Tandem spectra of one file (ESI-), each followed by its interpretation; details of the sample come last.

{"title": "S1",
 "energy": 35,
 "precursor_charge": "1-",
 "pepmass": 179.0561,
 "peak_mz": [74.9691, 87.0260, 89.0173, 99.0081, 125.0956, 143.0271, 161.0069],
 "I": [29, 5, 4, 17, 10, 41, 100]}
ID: Best ion formula, uncertain: C6H11O6-. Much of the strong signal is not assigned to this ion. Retention 6.7 min.

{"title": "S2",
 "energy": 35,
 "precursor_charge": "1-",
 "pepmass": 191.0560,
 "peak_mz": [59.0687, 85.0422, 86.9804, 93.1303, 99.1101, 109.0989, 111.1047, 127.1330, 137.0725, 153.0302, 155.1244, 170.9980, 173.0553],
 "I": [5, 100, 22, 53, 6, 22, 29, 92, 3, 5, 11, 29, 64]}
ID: Best ion formula, uncertain: C7H11O6-. A better scan would help confirm this. Much of the strong signal is not assigned to this ion. Retention 6.7 min.

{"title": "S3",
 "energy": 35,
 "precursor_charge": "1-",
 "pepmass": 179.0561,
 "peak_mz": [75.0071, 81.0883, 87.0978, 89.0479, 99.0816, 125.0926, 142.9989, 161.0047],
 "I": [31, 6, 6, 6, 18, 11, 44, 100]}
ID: Best ion formula, uncertain: C6H11O6-. Much of the strong signal is not assigned to this ion. Retention 6.7 min.

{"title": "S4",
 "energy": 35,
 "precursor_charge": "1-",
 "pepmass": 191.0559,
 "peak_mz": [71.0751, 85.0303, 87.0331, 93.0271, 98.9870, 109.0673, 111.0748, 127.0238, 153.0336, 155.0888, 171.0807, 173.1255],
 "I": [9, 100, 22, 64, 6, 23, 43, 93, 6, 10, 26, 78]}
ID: Best ion formula, uncertain: C7H11O6-. Much of the strong signal is not assigned to this ion. Retention 6.8 min.

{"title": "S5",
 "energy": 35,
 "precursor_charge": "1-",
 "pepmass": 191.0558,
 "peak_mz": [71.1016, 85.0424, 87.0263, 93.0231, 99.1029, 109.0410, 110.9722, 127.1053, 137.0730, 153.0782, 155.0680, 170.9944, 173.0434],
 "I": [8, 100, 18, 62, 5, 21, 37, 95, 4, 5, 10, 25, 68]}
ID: Best ion formula, uncertain: C7H11O6-. A better scan would help confirm this. Much of the strong signal is not assigned to this ion. Retention 6.8 min.

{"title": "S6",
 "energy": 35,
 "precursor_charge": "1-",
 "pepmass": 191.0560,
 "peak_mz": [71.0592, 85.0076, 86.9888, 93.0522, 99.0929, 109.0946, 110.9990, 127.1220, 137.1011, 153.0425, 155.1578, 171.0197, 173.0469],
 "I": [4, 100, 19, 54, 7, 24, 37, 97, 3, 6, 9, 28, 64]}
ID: Best ion formula, uncertain: C7H11O6-. A better scan would help confirm this. Much of the strong signal is not assigned to this ion. Retention 6.8 min.

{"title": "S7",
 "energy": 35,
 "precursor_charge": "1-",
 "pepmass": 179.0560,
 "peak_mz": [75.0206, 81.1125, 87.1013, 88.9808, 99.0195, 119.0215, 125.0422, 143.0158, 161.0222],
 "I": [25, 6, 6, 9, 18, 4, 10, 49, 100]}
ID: Best ion formula, uncertain: C6H11O6-. A better scan would help confirm this. Much of the strong signal is not assigned to this ion. Retention 6.8 min.

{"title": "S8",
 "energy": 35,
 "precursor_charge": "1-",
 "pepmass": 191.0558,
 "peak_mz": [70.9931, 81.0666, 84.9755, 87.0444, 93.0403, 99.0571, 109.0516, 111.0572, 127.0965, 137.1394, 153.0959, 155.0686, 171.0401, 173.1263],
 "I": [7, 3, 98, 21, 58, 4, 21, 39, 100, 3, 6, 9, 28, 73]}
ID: Best ion formula, uncertain: C7H11O6-. A better scan would help confirm this. Much of the strong signal is not assigned to this ion. Retention 6.8 min.

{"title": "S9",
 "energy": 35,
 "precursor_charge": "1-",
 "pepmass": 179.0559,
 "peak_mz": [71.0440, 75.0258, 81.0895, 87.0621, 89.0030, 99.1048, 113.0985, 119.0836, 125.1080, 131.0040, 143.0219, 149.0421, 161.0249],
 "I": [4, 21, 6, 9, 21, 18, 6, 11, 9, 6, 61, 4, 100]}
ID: Best ion formula, uncertain: C6H11O6-. A better scan would help confirm this. Much of the strong signal is not assigned to this ion. Retention 6.9 min.

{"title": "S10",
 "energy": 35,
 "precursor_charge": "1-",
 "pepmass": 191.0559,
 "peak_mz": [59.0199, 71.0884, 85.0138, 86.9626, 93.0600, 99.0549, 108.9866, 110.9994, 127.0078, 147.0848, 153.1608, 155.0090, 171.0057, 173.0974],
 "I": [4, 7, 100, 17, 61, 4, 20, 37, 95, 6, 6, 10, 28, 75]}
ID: Best ion formula, uncertain: C7H11O6-. A better scan would help confirm this. Much of the strong signal is not assigned to this ion. Retention 6.9 min.

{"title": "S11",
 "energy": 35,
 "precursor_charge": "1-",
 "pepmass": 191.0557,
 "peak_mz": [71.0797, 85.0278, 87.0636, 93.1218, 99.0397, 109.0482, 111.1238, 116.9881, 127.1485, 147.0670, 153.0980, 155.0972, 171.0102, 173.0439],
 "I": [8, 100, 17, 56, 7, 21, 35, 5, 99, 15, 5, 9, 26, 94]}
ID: Best ion formula, uncertain: C7H11O6-. A better scan would help confirm this. Much of the strong signal is not assigned to this ion. Retention 6.9 min.

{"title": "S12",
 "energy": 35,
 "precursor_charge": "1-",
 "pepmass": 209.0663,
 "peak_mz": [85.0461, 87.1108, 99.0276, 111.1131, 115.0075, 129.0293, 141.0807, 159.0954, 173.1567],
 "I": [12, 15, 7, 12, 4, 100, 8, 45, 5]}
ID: Best ion formula, uncertain: C7H13O7-. Another ion of the same compound would help confirm this. Much of the strong signal is not assigned to this ion. Retention 6.9 min.

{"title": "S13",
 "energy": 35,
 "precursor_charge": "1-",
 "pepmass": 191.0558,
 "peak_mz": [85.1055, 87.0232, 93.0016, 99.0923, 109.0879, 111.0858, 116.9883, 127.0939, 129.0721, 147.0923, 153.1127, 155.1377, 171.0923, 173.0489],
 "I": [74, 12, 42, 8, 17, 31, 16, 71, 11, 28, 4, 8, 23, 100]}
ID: Best ion formula, uncertain: C7H11O6-. A better scan would help confirm this. Much of the strong signal is not assigned to this ion. Retention 6.9 min.

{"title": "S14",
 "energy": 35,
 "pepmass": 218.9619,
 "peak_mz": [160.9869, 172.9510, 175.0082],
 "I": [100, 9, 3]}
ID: Likely inorganic or metal-containing ion. Retention 6.9 min.

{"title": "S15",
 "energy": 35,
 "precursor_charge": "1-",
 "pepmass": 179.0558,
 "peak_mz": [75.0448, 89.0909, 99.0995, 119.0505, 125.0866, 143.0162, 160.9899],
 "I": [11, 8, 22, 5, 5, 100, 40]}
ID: Best ion formula, uncertain: C6H11O6-. A better scan would help confirm this. Much of the strong signal is not assigned to this ion. Retention 7.0 min.

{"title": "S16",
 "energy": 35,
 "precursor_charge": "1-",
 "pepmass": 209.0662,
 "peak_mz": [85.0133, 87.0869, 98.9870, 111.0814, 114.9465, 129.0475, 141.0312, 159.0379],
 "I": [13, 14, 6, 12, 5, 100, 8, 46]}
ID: Best ion formula, uncertain: C7H13O7-. Another ion of the same compound would help confirm this. Much of the strong signal is not assigned to this ion. Retention 7.0 min.

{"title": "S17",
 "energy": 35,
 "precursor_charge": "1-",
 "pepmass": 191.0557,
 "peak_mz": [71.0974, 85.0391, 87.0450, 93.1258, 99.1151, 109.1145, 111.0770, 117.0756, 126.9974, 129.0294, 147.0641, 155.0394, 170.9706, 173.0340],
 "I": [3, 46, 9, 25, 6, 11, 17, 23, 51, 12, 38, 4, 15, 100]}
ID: Best ion formula, uncertain: C7H11O6-. A better scan would help confirm this. Much of the strong signal is not assigned to this ion. Retention 7.0 min.

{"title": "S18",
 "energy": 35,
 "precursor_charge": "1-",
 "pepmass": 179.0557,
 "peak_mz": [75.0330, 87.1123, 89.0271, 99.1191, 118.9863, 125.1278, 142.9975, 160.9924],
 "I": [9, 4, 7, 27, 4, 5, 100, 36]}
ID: Best ion formula, uncertain: C6H11O6-. A better scan would help confirm this. Much of the strong signal is not assigned to this ion. Retention 7.0 min.

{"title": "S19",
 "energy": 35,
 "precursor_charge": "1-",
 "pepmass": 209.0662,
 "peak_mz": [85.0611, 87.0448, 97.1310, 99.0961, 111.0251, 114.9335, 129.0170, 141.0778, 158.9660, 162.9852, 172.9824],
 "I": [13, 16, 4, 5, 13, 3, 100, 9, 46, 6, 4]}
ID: Best ion formula, uncertain: C7H13O7-. Another ion of the same compound would help confirm this. Much of the strong signal is not assigned to this ion. Retention 7.0 min.

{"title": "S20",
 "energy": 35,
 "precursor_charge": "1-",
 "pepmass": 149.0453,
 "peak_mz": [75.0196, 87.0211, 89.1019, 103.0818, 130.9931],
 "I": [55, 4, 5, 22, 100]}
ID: Best ion formula, uncertain: C5H9O5-. A better scan would help confirm this. Much of the strong signal is not assigned to this ion. Retention 7.0 min.

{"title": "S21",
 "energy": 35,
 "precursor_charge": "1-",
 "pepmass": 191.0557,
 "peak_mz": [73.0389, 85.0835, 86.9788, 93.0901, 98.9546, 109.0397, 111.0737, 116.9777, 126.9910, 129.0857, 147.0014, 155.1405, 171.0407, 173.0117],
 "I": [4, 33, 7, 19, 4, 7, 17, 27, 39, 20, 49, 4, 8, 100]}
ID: Best ion formula, uncertain: C7H11O6-. A better scan would help confirm this. Much of the strong signal is not assigned to this ion. Retention 7.0 min.

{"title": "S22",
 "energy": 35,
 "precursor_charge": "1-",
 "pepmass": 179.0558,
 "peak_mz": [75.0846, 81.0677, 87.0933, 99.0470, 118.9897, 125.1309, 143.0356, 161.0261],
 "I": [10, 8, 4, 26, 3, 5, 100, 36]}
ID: Best ion formula, uncertain: C6H11O6-. Retention 7.0 min.
Annotated peaks: 143.0356 C6H7O4-
Structure candidates for C6H12O6 [M-H]-, most likely first: 3-deoxy-arabino-hexonic acid, O=C(O)C(O)CC(O)C(O)CO: 25%; hex-4-ene-1,1,1,2,3,3-hexol, CC=CC(O)(O)C(O)C(O)(O)O: 4%; 1,3-Dihydroxyacetone dimer, OCC1(O)COC(O)(CO)CO1: 4%; something else: 67%

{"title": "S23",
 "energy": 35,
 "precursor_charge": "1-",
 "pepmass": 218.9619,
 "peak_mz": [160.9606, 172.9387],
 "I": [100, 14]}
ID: Best ion formula, uncertain: C8H5Cl2O3-. A better scan would help confirm this. Much of the strong signal is not assigned to this ion. Retention 7.0 min.

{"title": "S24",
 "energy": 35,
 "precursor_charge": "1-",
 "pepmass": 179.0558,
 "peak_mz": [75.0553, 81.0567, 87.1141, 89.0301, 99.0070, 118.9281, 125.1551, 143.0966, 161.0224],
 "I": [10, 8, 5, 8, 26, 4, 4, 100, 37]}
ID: Best ion formula, uncertain: C6H11O6-. A better scan would help confirm this. Much of the strong signal is not assigned to this ion. Retention 7.0 min.

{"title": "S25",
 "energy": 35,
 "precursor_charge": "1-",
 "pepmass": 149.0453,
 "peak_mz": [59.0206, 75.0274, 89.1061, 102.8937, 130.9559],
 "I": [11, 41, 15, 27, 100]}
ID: Best ion formula, uncertain: C5H9O5-. A better scan would help confirm this. Much of the strong signal is not assigned to this ion. Retention 7.0 min.

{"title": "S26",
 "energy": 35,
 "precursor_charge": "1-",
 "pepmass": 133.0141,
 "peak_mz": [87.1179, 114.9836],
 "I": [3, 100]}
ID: Best ion formula, uncertain: C4H5O5-. A better scan would help confirm this. Much of the strong signal is not assigned to this ion. Retention 7.1 min.

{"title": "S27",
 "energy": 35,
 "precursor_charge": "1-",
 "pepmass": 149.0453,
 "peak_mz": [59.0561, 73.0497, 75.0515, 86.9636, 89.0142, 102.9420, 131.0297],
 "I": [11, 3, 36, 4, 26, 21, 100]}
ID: Best ion formula, uncertain: C5H9O5-. A better scan would help confirm this. Much of the strong signal is not assigned to this ion. Retention 7.1 min.

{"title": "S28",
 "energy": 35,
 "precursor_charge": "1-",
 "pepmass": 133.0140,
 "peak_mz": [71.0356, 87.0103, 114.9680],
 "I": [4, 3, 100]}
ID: Best ion formula, uncertain: C4H5O5-. A better scan would help confirm this. Much of the strong signal is not assigned to this ion. Retention 7.1 min.

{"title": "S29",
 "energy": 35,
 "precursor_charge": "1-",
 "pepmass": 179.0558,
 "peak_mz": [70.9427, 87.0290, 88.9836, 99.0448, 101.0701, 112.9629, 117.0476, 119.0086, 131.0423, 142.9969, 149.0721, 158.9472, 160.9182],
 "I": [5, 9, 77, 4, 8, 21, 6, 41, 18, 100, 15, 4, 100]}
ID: Best ion formula, uncertain: C6H11O6-. A better scan would help confirm this. Much of the strong signal is not assigned to this ion. Retention 7.1 min.

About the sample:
Listed for the study as a whole: Jatropha curcas, blank sample
Instrument: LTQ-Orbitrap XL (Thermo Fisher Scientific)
This injection: isolate: KDRI2022_SE15_JC0003; tissue: fruit; organism: Jatropha curcas
Title: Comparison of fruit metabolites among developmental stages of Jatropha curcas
